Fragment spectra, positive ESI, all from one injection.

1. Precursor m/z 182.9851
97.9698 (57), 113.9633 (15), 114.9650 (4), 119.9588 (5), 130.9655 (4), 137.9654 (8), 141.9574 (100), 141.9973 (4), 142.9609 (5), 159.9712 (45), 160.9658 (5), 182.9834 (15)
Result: Likely inorganic or metal-containing ion. (p = 0.80). Retention time: 167 s.

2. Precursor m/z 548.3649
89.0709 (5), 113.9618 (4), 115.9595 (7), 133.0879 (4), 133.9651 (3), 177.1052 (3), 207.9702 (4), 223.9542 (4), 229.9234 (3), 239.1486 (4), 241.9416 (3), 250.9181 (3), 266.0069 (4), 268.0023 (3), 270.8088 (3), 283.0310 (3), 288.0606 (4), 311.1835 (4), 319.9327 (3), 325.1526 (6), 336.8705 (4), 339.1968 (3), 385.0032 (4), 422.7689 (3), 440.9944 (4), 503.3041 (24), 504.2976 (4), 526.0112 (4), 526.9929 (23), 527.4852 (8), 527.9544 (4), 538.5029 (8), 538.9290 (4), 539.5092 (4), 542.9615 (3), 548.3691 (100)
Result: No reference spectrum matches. No formula scored well. Mass differences fit C2H7N to 503.3041. Small ions: 89.0709 C3H9N2O+. Retention time: 167 s.

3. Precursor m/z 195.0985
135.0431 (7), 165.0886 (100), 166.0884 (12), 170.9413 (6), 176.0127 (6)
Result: Tentative composition C9H16NaO3+. A better scan would help confirm this. (p = 0.82). Retention time: 167 s.
Annotated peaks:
  165.0886 = C8H14NaO2+ (CH2O lost)

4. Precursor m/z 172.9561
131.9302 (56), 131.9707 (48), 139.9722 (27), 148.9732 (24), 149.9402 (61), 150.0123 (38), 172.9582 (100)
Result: Likely inorganic or metal-containing ion. (p = 0.80). Retention time: 168 s.

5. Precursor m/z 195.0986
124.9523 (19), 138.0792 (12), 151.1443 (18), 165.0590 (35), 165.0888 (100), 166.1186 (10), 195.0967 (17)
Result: Tentative composition C9H16NaO3+. A better scan would help confirm this. (p = 0.83). Retention time: 168 s.
Annotated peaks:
  165.0888 = C8H14NaO2+ (CH2O lost)
  195.0967 = C9H16NaO3+ (precursor)

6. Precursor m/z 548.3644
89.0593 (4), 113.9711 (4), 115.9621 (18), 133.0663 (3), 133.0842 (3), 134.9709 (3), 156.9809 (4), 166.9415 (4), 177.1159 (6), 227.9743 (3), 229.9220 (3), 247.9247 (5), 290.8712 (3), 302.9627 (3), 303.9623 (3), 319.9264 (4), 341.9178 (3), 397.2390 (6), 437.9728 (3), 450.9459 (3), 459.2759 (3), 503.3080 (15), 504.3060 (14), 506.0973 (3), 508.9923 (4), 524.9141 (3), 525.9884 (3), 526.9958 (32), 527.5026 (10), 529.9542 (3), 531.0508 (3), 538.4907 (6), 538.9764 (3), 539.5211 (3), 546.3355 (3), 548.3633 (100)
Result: Tentative composition C24H54NO12+. This spectrum alone may not be enough to confirm it. Retention time: 168 s.

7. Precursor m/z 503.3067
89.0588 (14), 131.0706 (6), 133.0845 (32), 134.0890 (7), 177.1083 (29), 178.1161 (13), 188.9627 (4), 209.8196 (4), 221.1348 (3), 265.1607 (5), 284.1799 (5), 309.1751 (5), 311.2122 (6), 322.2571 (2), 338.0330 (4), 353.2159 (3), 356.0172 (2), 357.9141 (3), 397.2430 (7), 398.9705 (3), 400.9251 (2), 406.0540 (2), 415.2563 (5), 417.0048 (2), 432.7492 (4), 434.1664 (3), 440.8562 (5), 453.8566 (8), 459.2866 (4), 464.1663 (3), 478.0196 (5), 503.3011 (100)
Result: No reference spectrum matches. No formula scored well. Small ions: 131.0706 C6H11O3+, 89.0588 C4H9O2+. Retention time: 168 s.

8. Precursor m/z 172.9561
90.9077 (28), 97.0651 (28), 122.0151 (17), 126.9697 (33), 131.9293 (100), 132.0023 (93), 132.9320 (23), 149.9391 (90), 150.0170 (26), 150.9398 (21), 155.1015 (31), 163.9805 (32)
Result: Likely inorganic or metal-containing ion. (p = 0.80). Retention time: 169 s.

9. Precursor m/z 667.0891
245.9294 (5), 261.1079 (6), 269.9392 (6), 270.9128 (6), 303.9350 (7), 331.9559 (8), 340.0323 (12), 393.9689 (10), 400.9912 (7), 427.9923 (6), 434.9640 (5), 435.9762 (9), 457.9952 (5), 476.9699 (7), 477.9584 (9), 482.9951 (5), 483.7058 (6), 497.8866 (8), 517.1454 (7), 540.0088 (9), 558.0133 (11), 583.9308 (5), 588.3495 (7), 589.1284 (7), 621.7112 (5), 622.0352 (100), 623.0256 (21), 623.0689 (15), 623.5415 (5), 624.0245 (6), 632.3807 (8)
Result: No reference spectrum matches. No formula scored well. Retention time: 171 s.

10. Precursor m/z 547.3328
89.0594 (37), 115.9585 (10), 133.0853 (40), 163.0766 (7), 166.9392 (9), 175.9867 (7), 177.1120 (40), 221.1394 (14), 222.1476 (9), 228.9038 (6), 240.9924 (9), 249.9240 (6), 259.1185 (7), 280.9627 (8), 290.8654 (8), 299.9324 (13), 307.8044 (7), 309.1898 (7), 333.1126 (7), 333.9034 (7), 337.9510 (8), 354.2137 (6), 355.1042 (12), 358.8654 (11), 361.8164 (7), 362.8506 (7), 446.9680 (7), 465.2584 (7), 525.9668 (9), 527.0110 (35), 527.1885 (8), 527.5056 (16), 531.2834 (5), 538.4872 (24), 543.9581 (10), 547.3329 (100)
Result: Likely dodecaethylene glycol, OCCOCCOCCOCCOCCOCCOCCOCCOCCOCCOCCOCCO or a close isomer (C24H50O13, [M+H]+). Retention time: 173 s.

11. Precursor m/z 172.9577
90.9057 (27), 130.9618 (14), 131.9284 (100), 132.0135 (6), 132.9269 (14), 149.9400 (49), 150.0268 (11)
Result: Likely inorganic or metal-containing ion. (p = 0.80). Retention time: 173 s.

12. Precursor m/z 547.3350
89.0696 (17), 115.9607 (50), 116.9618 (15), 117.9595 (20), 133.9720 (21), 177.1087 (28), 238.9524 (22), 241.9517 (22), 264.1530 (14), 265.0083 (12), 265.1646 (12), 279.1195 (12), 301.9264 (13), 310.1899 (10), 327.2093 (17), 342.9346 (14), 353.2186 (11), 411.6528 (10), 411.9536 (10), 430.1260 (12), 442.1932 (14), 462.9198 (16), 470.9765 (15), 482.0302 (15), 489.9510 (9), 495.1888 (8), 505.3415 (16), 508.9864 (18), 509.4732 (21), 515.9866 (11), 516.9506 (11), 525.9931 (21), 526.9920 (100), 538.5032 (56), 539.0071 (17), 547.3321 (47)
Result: Tentative composition C24H51O13+. A better scan would help confirm this. Some main peaks are unassigned, so the spectrum may be mixed. Retention time: 177 s.

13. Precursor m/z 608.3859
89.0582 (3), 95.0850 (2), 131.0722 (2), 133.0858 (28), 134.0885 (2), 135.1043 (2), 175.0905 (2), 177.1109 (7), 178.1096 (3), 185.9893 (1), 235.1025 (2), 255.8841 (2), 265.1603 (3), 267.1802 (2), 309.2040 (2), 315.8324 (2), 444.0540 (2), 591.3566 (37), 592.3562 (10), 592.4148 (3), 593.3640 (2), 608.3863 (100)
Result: Tentative composition C26H58NO14+. Likely class: Organooxygen compounds. (p = 0.87). Retention time: 177 s.
Annotated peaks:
  95.0850 = C7H11+
  133.0858 = C6H13O3+
  177.1109 = C8H17O4+
  265.1603 = C19H21O+
  267.1802 = C12H27O6+
  309.2040 = C18H29O4+
  591.3566 = C26H55O14+ (NH3 lost)
  592.3562 = C25H54NO14+ (CH4 lost)
  608.3863 = C26H58NO14+ (precursor)

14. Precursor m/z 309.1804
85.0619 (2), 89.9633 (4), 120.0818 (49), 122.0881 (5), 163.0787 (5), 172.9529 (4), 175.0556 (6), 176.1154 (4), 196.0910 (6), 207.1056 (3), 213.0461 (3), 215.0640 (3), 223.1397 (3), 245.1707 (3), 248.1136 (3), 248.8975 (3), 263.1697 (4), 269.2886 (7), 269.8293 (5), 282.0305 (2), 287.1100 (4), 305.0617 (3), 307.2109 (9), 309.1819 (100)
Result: C16H25N2O4+; most likely C16H24N2O4 as [M+H]+. No structure assigned. Retention time: 178 s.

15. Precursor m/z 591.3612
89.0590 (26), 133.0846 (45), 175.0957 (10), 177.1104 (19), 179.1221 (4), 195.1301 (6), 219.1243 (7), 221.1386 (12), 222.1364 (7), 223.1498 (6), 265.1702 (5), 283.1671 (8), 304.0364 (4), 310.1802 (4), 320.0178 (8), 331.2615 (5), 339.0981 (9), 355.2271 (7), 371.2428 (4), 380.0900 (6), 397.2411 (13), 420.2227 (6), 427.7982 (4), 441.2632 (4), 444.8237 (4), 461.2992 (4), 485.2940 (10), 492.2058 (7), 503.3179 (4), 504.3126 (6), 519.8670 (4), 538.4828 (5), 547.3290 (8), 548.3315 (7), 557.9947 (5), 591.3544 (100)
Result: Composition C26H55O14+; not identified further. A better scan would help confirm this. Retention time: 178 s.

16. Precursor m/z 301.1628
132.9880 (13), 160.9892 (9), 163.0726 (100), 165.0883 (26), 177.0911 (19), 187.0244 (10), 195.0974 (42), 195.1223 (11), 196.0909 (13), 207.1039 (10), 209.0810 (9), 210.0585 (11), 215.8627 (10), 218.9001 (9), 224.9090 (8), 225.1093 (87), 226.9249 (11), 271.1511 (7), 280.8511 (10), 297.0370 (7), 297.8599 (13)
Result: C11H21N6O4+; most likely C11H20N6O4 as [M+H]+. No structure assigned. A better scan would help confirm this. (p = 0.74). Retention time: 178 s.
Annotated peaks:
  163.0726 = C6H7N6+
  165.0883 = C6H9N6+
  195.0974 = C7H11N6O+
  225.1093 = C8H13N6O2+ (C3H8O2 lost)
  271.1511 = C10H19N6O3+ (CH2O lost)
Chance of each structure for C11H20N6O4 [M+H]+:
  COCNc1nc(NC(C)=O)nc(N(COC)COC)n1 (0.07)
  COCNc1nc(N(C)COC)nc(N(C=O)COC)n1 (0.05)
  not listed (0.88)

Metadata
Sample origin: Homo sapiens
Acquired on: maXis
Clinical group: severe dental caries
Method: C18 reverse phase, ESI positive, maXis
Extract: methanol-water (4:1)
Material: saliva
Dentition stage: Mixed
Data set: Children Saliva
Accession: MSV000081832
